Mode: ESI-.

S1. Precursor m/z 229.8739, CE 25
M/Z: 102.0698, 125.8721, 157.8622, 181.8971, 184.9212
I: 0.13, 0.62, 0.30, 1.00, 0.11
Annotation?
Reads as inorganic or metal-containing ion. Confidence 0.80. Retention time: 4.2 min.

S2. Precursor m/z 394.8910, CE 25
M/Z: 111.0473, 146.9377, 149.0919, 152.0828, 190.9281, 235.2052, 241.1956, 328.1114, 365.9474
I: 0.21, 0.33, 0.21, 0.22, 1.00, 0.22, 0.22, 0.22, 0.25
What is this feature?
Reads as inorganic or metal-containing ion. This scan alone may not settle the call. Confidence 0.78. Retention time: 4.3 min.

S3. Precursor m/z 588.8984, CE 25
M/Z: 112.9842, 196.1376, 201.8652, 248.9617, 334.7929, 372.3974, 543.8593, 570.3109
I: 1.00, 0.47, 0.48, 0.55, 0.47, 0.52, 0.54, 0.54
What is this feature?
Reads as inorganic or metal-containing ion. Confidence 0.65. Retention time: 4.3 min.

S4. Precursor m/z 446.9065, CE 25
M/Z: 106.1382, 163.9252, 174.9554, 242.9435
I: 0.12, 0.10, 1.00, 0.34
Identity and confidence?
Reads as inorganic or metal-containing ion. Confidence 0.65. Retention time: 4.2 min.

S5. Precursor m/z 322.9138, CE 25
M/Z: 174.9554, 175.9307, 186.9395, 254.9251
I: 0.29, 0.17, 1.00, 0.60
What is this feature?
Reads as salt cluster ion (C2H6O7F3Na2K2-). Confidence 0.97. Retention time: 4.3 min.

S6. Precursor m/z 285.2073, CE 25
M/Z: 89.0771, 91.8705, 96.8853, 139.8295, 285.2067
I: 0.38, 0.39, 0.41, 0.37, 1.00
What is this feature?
Best ion formula, uncertain: C16H29O4-. Much of the strong signal is not assigned to this ion. Retention time: 4.2 min.

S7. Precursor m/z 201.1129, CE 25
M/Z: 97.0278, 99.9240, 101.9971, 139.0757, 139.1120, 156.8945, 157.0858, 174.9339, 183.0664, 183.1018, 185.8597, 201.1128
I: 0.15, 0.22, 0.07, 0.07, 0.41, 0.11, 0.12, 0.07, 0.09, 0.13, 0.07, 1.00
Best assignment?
Best ion formula, uncertain: C10H17O4-. This scan alone may not settle the call. The spectrum may be mixed. Retention time: 4.2 min.

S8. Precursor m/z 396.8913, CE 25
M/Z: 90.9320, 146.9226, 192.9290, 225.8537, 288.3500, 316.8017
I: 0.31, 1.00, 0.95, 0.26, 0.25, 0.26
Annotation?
Reads as inorganic or metal-containing ion. This scan alone may not settle the call. Confidence 0.78. Retention time: 4.2 min.

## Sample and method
Source: Homo sapiens
MS platform: Thermo Q Exactive Orbitrap
This injection: blank injection
Sample: method: negative ion mode; extract: methanol-chloroform lipid extraction; medium: DMEM with 10% fetal bovine serum; material: renal cancer cells; strain: RCC4; genotype: control shRNA (shNC)
Study: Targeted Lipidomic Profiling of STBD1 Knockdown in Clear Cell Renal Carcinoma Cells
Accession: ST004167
